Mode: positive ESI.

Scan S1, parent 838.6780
259.2431 7 C19H31+
276.2685 29 C19H34N+
565.5336 5
640.5944 36 C47H76+•
658.5959 15
658.6184 21 C43H80NO3+
676.5742 17 C38H78NO8+
820.6556 100
Interpretation: The ion is C49H92NO9+. This scan alone may not settle the call. (p = 0.97). It comes off at 12.2 min.

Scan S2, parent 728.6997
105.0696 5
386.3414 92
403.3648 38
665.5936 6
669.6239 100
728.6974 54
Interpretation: Precursor loses C3H9N to 669.6239. Small ions: 105.0696 C8H9+. It comes off at 12.4 min.

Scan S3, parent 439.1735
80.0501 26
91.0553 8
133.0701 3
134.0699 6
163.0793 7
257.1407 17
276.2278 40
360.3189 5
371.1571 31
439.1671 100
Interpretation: Small ions: 91.0553 C7H7+, 80.0501 C5H6N+. It comes off at 14.0 min.

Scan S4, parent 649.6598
100.1135 9
366.3741 10 C24H48NO+
383.3984 51 C24H51N2O+
649.6603 100 precursor
Interpretation: Tentatively N-[6-(octadecanoylamino)hexyl]octadecanamide, CCCCCCCCCCCCCCCCCC(=O)NCCCCCCNC(=O)CCCCCCCCCCCCCCCCC or a related isomer (C42H84N2O2, [M+H]+). Class: Fatty Acyls. (p = 0.62). It comes off at 12.4 min.
Structure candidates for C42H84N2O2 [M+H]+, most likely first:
0.62 N-[6-(octadecanoylamino)hexyl]octadecanamide, CCCCCCCCCCCCCCCCCC(=O)NCCCCCCNC(=O)CCCCCCCCCCCCCCCCC
0.38 other

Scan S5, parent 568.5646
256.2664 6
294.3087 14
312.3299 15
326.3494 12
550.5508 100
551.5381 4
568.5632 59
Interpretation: Tentative composition C36H74NO3+. This scan alone may not settle the call. It comes off at 12.0 min.

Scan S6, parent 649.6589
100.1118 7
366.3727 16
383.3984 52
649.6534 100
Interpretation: Small ions: 100.1118 C6H14N+. Candidate ion formulas, none certain: C42H85N2O2+ 0.16. It comes off at 12.5 min.

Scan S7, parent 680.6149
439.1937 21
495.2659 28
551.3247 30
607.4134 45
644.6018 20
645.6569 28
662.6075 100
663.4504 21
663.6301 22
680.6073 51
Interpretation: The ion is C42H82NO5+. This scan alone may not settle the call. It comes off at 11.7 min.

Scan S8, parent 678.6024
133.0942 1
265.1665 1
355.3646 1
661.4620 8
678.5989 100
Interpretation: Tentative composition C40H81NNaO5+. This ion alone may not settle the call. It comes off at 12.7 min.

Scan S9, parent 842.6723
280.2647 16 C18H34NO+
298.2756 7 C18H36NO2+
644.6024 11 C42H78NO3+
662.6104 72 C42H80NO4+
680.6206 100 C42H82NO5+
680.6613 8
681.6132 5
724.6349 6
750.5254 6
842.6793 14 precursor
Interpretation: A weak lead: HexCer 42:2;O4, C48H91NO10, [M+H]+. (p = 0.53). It comes off at 11.7 min.

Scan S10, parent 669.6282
105.0705 12 C8H9+
386.3425 100 C26H44NO+
403.3670 29 C26H47N2O+
669.6291 64 precursor
Interpretation: Tentatively CCCCCCCCCCCCCCCCCC(=O)NCc1cccc(CNC(=O)CCCCCCCCCCCCCCCCC)c1 or a related isomer (C44H80N2O2, [M+H]+). (p = 0.60). It comes off at 12.4 min.
Structure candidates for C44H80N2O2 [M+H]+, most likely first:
0.60 CCCCCCCCCCCCCCCCCC(=O)NCc1cccc(CNC(=O)CCCCCCCCCCCCCCCCC)c1
0.40 other

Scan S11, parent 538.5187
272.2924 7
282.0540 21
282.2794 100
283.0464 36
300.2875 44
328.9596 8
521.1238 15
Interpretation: Tentative composition C34H68NO3+. This scan alone may not settle the call. It comes off at 11.8 min.

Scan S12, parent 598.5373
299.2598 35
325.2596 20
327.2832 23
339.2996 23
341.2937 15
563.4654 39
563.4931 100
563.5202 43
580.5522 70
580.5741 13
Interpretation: The ion is C36H72NO5+. This scan alone may not settle the call. It comes off at 11.7 min.

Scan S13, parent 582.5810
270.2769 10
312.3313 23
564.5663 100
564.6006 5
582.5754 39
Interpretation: Tentative composition C37H76NO3+. This scan alone may not settle the call. It comes off at 12.0 min.

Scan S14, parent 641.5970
105.0689 24
122.0956 5 C8H12N+
358.3090 100 C24H40NO+
375.3349 27
386.3407 76 C26H44NO+
403.3687 24 C26H47N2O+
623.4454 4
641.5959 69 precursor
Interpretation: Ion C42H77N2O2+, likely [M+H]+ of C42H76N2O2; structure open. (p = 0.89). It comes off at 11.8 min.
Structure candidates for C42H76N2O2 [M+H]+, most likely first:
0.21 CCCCCCCCCCCCCCCCCC(=O)NCc1cccc(CNC(=O)CCCCCCCCCCCCCCC)c1 (in silico)
0.79 other

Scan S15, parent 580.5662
256.2628 9 C16H34NO+
306.3147 10 C21H40N+
320.3341 4
324.3275 18 C21H42NO+
342.3319 5
544.5401 5
562.5543 100 C37H72NO2+
580.5599 35
Interpretation: A weak lead: Cer 37:1;O2, C37H73NO3, [M+H]+. (p = 0.54). It comes off at 11.8 min.

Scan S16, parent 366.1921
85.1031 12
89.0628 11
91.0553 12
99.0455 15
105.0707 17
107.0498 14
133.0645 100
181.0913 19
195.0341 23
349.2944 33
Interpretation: Small ions: 107.0498 C7H7O+, 105.0707 C8H9+, 91.0553 C7H7+. It comes off at 12.6 min.

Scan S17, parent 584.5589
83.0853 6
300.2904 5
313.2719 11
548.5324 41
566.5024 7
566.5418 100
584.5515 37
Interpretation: The ion is C36H74NO4+. This scan alone may not settle the call. It comes off at 11.6 min.

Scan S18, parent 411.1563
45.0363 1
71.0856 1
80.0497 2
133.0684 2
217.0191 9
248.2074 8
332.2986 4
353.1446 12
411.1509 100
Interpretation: Small ions: 80.0497 C5H6N+, 71.0856 C5H11+. It comes off at 14.0 min.

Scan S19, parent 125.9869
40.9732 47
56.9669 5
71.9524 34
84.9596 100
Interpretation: Reads as inorganic or metal-containing ion. (p = 0.80). It comes off at 14.1 min.

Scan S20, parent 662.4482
45.0384 1
73.0318 3
74.0966 3
85.1065 6
89.0624 2
133.0859 6 C6H13O3+
177.1165 7
395.1799 15
395.1976 3
662.4460 100 precursor
Interpretation: Tentative composition C34H64NO11+. This spectrum alone may not be enough to confirm it. (p = 0.59). It comes off at 13.4 min.

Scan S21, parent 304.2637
58.0673 13
65.0414 6
91.0551 100 C7H7+
212.2395 49
Interpretation: Tentative composition C20H34NO+. This spectrum alone may not be enough to confirm it. (p = 0.76). It comes off at 12.7 min.

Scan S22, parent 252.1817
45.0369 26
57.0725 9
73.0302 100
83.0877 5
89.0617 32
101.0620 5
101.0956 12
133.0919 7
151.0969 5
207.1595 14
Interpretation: Tentative composition C11H26NO5+. This ion alone may not settle the call. Some main peaks are unassigned, so the spectrum may be mixed. It comes off at 12.6 min.

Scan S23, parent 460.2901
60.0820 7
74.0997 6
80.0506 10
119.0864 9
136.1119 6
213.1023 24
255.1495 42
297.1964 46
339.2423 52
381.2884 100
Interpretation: Small ions: 136.1119 C9H14N+, 119.0864 C9H11+, 80.0506 C5H6N+. It comes off at 13.2 min.

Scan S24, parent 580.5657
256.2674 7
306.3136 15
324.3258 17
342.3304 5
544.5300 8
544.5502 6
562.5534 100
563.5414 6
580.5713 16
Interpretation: Precursor loses H2O to 562.5534. Candidate ion formulas, none certain: C37H74NO3+ 0.92. The first would be C37H73NO3 as [M+H]+. If C37H74NO3+: fragment formulas: 563.5414 C37H71O3+, 562.5534 C37H72NO2+, 324.3258 C21H42NO+. It comes off at 11.6 min.

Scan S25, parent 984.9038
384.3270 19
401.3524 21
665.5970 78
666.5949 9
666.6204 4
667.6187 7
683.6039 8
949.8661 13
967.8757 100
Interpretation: Precursor loses NH3 to 967.8757, H2O + NH3 to 949.8661. It comes off at 13.0 min.

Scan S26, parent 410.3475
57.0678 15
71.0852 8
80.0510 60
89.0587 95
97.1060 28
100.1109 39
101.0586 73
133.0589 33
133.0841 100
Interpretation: The ion is C21H48NO6+. This scan alone may not settle the call. It comes off at 12.4 min.

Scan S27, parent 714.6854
105.0694 6 C8H9+
386.3404 58 C26H44NO+
403.3679 37 C26H47N2O+
414.3732 48 C28H48NO+
431.3982 16 C28H51N2O+
669.6368 13
696.6550 9
696.6845 7
697.6639 100 C46H85N2O2+
714.6797 9 precursor
Interpretation: Ion C46H88N3O2+, likely [M+NH4]+ of C46H84N2O2; structure open. (p = 0.74). It comes off at 13.1 min.
Structure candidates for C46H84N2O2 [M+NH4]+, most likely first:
0.16 CCCCCCCCCCCCCCCCCCCC(=O)NCc1cccc(CNC(=O)CCCCCCCCCCCCCCCCC)c1 (in silico)
0.84 other

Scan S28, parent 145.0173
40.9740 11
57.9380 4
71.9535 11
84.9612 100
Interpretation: Reads as inorganic or metal-containing ion. (p = 0.80). It comes off at 14.1 min.

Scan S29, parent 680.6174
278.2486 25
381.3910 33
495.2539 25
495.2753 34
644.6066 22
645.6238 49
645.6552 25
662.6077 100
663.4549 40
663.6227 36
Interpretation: Likely the lipid Cer 42:2;O4 (C42H81NO5, [M+H]+). It comes off at 11.7 min.

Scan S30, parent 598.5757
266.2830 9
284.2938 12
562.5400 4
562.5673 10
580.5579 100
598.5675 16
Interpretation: The ion is C37H76NO4+. This scan alone may not settle the call. It comes off at 12.1 min.

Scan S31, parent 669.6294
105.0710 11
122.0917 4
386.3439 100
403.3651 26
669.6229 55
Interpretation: Candidate ion formulas, none certain: C44H81N2O2+ 0.67. If C44H81N2O2+: fragments: 386.3439 C26H44NO+, 105.0710 C8H9+. It comes off at 12.3 min.

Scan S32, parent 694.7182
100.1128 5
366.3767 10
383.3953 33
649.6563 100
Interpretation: Reads as inorganic or metal-containing ion. This scan alone may not settle the call. (p = 0.78). It comes off at 12.4 min.

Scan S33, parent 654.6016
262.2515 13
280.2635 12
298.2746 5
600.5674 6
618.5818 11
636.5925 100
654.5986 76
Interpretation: Precursor loses H2O to 636.5925, 2 H2O to 618.5818. Candidate ion formulas, none certain: C40H80NO5+ 0.93. The first would be C40H79NO5 as [M+H]+. If C40H80NO5+: fragments: 636.5925 C40H78NO4+, 618.5818 C40H76NO3+, 298.2746 C18H36NO2+, 280.2635 C18H34NO+. It comes off at 12.2 min.

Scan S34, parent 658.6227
105.0706 11 C8H9+
358.3106 52 C24H40NO+
375.3378 20 C24H43N2O+
386.3423 54 C26H44NO+
403.3660 19
640.5779 6
641.5962 100 C42H77N2O2+
Interpretation: Tentative composition C42H80N3O2+. (p = 0.65). It comes off at 11.8 min.
Structure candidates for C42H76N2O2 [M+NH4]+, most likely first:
0.20 CCCCCCCCCCCCCCCCCC(=O)NCc1cccc(CNC(=O)CCCCCCCCCCCCCCC)c1 (in silico)
0.80 other

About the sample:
Source given for the study: unidentified soil organisms
Mass spectrometer: TripleTOF 5600
Method: positive mode, TripleTOF 5600
Material: soil
Study: Nitrogen deposition soil samples
Keywords: untargeted soil metabolomics
